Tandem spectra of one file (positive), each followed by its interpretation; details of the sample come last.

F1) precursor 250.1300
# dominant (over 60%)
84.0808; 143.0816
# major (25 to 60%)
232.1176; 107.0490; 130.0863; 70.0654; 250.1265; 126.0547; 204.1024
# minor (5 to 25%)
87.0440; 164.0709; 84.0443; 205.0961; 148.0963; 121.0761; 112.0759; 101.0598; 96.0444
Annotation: Fragments with one fitting formula: 143.0816 C6H11N2O2+, 130.0863 C6H12NO2+, 121.0761 C7H9N2+, 112.0759 C6H10NO+, 101.0598 C5H9O2+, 87.0440 C4H7O2+, 84.0808 C5H10N+, 84.0443 C4H6NO+, 70.0654 C4H8N+. No formula scored well. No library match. Eluted at 0.4 min.

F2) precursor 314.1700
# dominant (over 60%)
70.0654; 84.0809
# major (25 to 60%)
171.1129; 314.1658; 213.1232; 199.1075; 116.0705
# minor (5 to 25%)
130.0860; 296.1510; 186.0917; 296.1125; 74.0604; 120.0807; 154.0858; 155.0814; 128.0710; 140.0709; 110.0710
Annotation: [M+H]+ of C14H23N3O5; probably Thr-Pro-Pro, CC(O)C(N)C(=O)N1CCCC1C(=O)N1CCCC1C(=O)O or a near isomer. Likely class: Polypeptides. (p = 0.73). Eluted at 0.5 min.
Chance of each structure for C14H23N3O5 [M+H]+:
  0.73 Thr-Pro-Pro, CC(O)C(N)C(=O)N1CCCC1C(=O)N1CCCC1C(=O)O
  0.27 none of these
Fragment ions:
  m/z 70.0654 C4H8N+
  m/z 74.0604 C3H8NO+
  m/z 84.0809 C5H10N+
  m/z 110.0710 C5H8N3+
  m/z 116.0705 C5H10NO2+ loss of C9H14N2O3
  m/z 120.0807 C8H10N+ loss of C6H14N2O5
  m/z 128.0710 C6H10NO2+ loss of C8H14N2O3
  m/z 130.0860 C6H12NO2+ loss of C8H12N2O3
  m/z 140.0709 C7H10NO2+ loss of C7H14N2O3
  m/z 154.0858 C8H12NO2+ loss of C6H12N2O3
  m/z 155.0814 C7H11N2O2+ loss of C7H13NO3
  m/z 171.1129 C8H15N2O2+ loss of C6H9NO3
  m/z 186.0917 C12H12NO+ loss of C2H12N2O4
  m/z 199.1075 C9H15N2O3+ loss of C5H9NO2
  m/z 213.1232 C10H17N2O3+ loss of C4H7NO2

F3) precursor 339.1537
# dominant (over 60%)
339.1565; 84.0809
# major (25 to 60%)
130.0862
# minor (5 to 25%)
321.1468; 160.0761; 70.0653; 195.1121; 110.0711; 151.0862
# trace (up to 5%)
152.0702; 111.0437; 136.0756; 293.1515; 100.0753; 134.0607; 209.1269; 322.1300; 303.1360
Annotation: Likely formula C16H22N2O6 ([M+H]+, ion C16H23N2O6+). (p = 0.78). Eluted at 0.5 min.
Fragment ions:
  m/z 70.0653 C4H8N+
  m/z 84.0809 C5H10N+
  m/z 100.0753 C5H10NO+
  m/z 111.0437 C6H7O2+
  m/z 130.0862 C6H12NO2+
  m/z 134.0607 C8H8NO+
  m/z 136.0756 C8H10NO+
  m/z 151.0862 C8H11N2O+ loss of C8H12O5
  m/z 152.0702 C8H10NO2+ loss of C8H13NO4
  m/z 160.0761 C10H10NO+ loss of C6H13NO5
  m/z 195.1121 C10H15N2O2+ loss of C6H8O4
  m/z 339.1565 precursor

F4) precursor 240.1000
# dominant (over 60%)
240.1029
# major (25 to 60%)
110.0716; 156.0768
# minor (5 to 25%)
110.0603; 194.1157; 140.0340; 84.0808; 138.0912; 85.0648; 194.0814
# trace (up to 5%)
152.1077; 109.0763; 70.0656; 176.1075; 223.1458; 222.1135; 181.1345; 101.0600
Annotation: Fragments with one fitting formula: 138.0912 C8H12NO+, 110.0716 C5H8N3+, 110.0603 C6H8NO+, 109.0763 C6H9N2+, 101.0600 C5H9O2+, 85.0648 C5H9O+, 84.0808 C5H10N+, 70.0656 C4H8N+. No formula scored well. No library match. Eluted at 0.5 min.

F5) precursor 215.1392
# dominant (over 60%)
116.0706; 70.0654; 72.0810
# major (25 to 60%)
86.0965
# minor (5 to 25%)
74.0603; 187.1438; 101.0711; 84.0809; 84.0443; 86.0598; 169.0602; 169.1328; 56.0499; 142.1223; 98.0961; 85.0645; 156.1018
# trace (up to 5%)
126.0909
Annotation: Likely formula C10H18N2O3 ([M+H]+, ion C10H19N2O3+). This scan alone may not settle the call. (p = 0.76). Eluted at 0.5 min.
Fragment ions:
  m/z 56.0499 C3H6N+ loss of C7H13NO3
  m/z 70.0654 C4H8N+ loss of C6H11NO3
  m/z 72.0810 C4H10N+ loss of C6H9NO3
  m/z 74.0603 C3H8NO+ loss of C7H11NO2
  m/z 84.0443 C4H6NO+ loss of C6H13NO2
  m/z 84.0809 C5H10N+ loss of C5H9NO3
  m/z 85.0645 C5H9O+ loss of C5H10N2O2
  m/z 86.0598 C4H8NO+ loss of C6H11NO2
  m/z 86.0965 C5H12N+ loss of C5H7NO3
  m/z 98.0961 C6H12N+ loss of C4H7NO3
  m/z 101.0711 C4H9N2O+ loss of C6H10O2
  m/z 116.0706 C5H10NO2+ loss of C5H9NO
  m/z 126.0909 C7H12NO+ loss of C3H7NO2
  m/z 142.1223 C8H16NO+ loss of C2H3NO2
  m/z 156.1018 C8H14NO2+ loss of C2H5NO
  m/z 169.1328 C9H17N2O+ loss of CH2O2
  m/z 187.1438 C9H19N2O2+ loss of CO

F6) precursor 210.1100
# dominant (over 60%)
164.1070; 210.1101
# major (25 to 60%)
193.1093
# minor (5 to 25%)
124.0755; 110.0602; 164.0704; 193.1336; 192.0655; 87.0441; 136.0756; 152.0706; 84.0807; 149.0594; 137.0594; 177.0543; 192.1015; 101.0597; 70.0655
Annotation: Composition C9H17NNaO3+; not identified further. Another ion of the same compound would help confirm this. Eluted at 0.6 min.

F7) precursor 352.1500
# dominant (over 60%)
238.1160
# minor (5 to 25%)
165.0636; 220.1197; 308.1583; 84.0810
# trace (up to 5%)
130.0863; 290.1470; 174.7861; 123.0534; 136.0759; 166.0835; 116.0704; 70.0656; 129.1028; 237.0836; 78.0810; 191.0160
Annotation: Ranked ion formulas (unconfirmed): C16H22N3O6+, score 0.71. If right, neutral C16H21N3O6, [M+H]+. If C16H22N3O6+: assigned ions: 130.0863 C6H12NO2+, 84.0810 C5H10N+. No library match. Eluted at 0.6 min.

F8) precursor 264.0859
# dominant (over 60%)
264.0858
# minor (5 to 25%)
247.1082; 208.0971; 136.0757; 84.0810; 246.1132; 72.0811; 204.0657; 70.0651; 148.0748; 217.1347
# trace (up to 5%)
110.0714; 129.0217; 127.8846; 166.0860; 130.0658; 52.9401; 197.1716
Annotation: Precursor loses C2H4O2 to 204.0657. Fragments with one fitting formula: 136.0757 C8H10NO+, 110.0714 C5H8N3+, 84.0810 C5H10N+, 72.0811 C4H10N+, 70.0651 C4H8N+. No formula scored well. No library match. Eluted at 0.6 min.

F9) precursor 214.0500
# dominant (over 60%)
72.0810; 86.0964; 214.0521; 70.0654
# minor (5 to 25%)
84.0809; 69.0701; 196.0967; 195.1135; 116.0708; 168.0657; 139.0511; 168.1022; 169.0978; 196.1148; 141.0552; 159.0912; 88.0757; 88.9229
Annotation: No formula scored well. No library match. Eluted at 0.7 min.

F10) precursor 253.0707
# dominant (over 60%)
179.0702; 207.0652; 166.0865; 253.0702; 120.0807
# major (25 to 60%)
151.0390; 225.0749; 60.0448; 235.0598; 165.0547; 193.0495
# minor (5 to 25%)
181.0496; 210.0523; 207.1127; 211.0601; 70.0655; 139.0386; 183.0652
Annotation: Precursor loses H2O to 235.0598, CO to 225.0749, CH2O2 to 207.0652, C2H2O3 to 179.0702. Fragments with one fitting formula: 139.0386 C7H7O3+, 70.0655 C4H8N+, 60.0448 C2H6NO+. No formula scored well. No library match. Eluted at 0.8 min.

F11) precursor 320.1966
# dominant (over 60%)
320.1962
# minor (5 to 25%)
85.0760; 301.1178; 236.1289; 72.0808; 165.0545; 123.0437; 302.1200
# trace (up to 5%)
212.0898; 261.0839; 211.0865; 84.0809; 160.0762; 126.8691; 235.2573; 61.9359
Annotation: Best ion formula, uncertain: C17H26N3O3+. (p = 0.60). Eluted at 0.8 min.
Fragment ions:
  m/z 72.0808 C4H10N+
  m/z 84.0809 C5H10N+
  m/z 85.0760 C4H9N2+
  m/z 123.0437 C7H7O2+ loss of C10H19N3O
  m/z 160.0762 C10H10NO+ loss of C7H16N2O2
  m/z 165.0545 C9H9O3+ loss of C8H17N3
  m/z 236.1289 C13H18NO3+ loss of C4H8N2
  m/z 320.1962 precursor

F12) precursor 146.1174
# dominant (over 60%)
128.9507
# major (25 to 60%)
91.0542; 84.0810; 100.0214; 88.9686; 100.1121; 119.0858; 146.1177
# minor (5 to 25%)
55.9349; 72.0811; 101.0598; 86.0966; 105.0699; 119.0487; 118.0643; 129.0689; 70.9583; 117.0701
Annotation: Composition C7H16NO2+; not identified further. Eluted at 0.8 min.

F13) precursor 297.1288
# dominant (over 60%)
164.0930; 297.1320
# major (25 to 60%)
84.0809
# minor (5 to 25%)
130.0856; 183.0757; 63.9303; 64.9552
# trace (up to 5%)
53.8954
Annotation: Fragments with one fitting formula: 164.0930 C7H10N5+, 84.0809 C5H10N+. No formula scored well. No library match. Eluted at 0.9 min.

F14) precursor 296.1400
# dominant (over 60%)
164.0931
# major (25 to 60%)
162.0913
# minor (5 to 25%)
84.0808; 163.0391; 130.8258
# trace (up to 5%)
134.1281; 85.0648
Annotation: Fragments with one fitting formula: 164.0931 C7H10N5+, 84.0808 C5H10N+. No formula scored well. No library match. Eluted at 0.9 min.

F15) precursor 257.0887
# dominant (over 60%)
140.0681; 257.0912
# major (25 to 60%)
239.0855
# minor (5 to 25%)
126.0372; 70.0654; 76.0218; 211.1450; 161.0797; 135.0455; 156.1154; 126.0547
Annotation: Fragments with one fitting formula: 126.0547 C6H8NO2+, 70.0654 C4H8N+. No formula scored well. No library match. Eluted at 0.9 min.

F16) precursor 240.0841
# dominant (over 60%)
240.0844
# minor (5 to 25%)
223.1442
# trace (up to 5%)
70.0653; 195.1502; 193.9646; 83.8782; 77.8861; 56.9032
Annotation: Composition C9H15NNaO5+; not identified further. Another ion of the same compound would help confirm this. Eluted at 1.1 min.

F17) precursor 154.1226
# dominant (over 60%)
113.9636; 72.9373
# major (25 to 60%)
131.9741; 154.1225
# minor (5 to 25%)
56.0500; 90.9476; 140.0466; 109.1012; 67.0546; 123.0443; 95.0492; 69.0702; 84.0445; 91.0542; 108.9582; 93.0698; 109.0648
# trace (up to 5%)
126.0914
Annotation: Composition C9H16NO+; not identified further. Some main peaks are unassigned, so the spectrum may be mixed. Eluted at 1.1 min.

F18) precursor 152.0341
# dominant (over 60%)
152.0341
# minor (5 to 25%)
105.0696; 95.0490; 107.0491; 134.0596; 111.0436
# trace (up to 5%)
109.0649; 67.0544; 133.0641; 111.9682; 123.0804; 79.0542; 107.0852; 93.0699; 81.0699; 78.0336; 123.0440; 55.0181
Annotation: Precursor loses C2H2O3 to 78.0336. Fragments with one fitting formula: 78.0336 C5H4N+, 55.0181 C3H3O+. No formula scored well. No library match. Eluted at 1.2 min.

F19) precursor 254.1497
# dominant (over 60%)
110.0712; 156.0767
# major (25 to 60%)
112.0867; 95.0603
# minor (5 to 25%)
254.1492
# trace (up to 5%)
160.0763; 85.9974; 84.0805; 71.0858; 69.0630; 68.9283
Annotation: [M+H]+ of C12H19N3O3; probably 2-(hexanoylamino)-3-(1H-imidazol-5-yl)propanoic acid, CCCCCC(=O)NC(Cc1cnc[nH]1)C(=O)O or a near isomer. Likely class: Carboxylic acids and derivatives. (p = 0.71). Eluted at 1.2 min.
Fragment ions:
  m/z 95.0603 C5H7N2+ loss of C7H13NO3
  m/z 110.0712 C5H8N3+ loss of C7H12O3
  m/z 112.0867 C5H10N3+ loss of C7H10O3
  m/z 156.0767 C6H10N3O2+ loss of C6H10O
  m/z 254.1492 precursor

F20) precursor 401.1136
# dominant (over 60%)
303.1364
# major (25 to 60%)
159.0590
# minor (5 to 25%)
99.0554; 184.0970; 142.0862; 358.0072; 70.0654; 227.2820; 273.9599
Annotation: Tentatively S-acetylphosphopantotheine, CC(=O)SCCNC(=O)CCNC(=O)C(O)C(C)(C)COP(=O)(O)O (C13H25N2O8PS, [M+H]+). Likely class: Carboxylic acids and derivatives. (p = 0.63). Eluted at 1.2 min.
Chance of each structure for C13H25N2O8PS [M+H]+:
  0.63 S-acetylphosphopantotheine, CC(=O)SCCNC(=O)CCNC(=O)C(O)C(C)(C)COP(=O)(O)O
  0.37 none of these
Fragment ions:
  m/z 70.0654 C4H8N+
  m/z 99.0554 C4H7N2O+
  m/z 142.0862 C7H12NO2+
  m/z 159.0590 C6H11N2OS+
  m/z 184.0970 C9H14NO3+
  m/z 303.1364 C13H23N2O4S+ loss of H3PO4

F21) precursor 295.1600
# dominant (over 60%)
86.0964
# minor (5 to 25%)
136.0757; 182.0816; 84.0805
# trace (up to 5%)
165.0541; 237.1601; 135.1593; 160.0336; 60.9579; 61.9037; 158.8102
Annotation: Fragments with one fitting formula: 136.0757 C8H10NO+, 86.0964 C5H12N+, 84.0805 C5H10N+. No formula scored well. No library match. Eluted at 1.2 min.

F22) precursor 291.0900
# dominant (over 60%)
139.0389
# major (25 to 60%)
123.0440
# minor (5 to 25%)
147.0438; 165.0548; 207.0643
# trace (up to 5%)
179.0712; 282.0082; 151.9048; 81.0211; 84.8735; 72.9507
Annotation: Fragments with one fitting formula: 139.0389 C7H7O3+, 123.0440 C7H7O2+. Ranked ion formulas (unconfirmed): C15H16ClN2O2+, score 0.23. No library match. Eluted at 1.4 min.

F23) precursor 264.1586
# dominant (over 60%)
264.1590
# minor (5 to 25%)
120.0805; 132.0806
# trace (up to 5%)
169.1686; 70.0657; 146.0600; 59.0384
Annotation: Likely formula C15H21NO3 ([M+H]+, ion C15H22NO3+). (p = 0.85). Eluted at 1.4 min.
Fragment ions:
  m/z 70.0657 C4H8N+ loss of C11H14O3
  m/z 120.0805 C8H10N+ loss of C7H12O3
  m/z 132.0806 C9H10N+ loss of C6H12O3
  m/z 146.0600 C9H8NO+ loss of C6H14O2
  m/z 264.1590 precursor

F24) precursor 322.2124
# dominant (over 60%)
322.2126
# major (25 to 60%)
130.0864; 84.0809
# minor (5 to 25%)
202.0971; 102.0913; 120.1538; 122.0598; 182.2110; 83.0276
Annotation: Ranked ion formulas (unconfirmed): C17H28N3O3+, score 0.73. If right, neutral C17H27N3O3, [M+H]+. If C17H28N3O3+: main product ions: 130.0864 C6H12NO2+, 122.0598 C7H8NO+, 102.0913 C5H12NO+, 84.0809 C5H10N+. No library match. Eluted at 1.5 min.

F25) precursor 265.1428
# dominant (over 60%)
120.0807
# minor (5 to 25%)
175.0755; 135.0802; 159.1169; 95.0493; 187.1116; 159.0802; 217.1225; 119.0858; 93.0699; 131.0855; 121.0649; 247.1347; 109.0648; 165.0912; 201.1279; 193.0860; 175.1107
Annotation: Fragments with one fitting formula: 165.0912 C10H13O2+, 159.1169 C12H15+, 135.0802 C9H11O+, 131.0855 C10H11+, 121.0649 C8H9O+, 120.0807 C8H10N+, 119.0858 C9H11+, 109.0648 C7H9O+, 95.0493 C6H7O+, 93.0699 C7H9+. No formula scored well. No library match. Eluted at 1.6 min.

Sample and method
Organism: Homo sapiens
Acquired on: Q Exactive
Material: stool
Treatment: baseline (normal sleep)
Time: visit 2
Method: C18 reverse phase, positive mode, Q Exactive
Extract: ethanol-water (9:1)
Data set: ONR Primary - Stool
Keywords: metabolomics, GNPS, Humans, Sleep
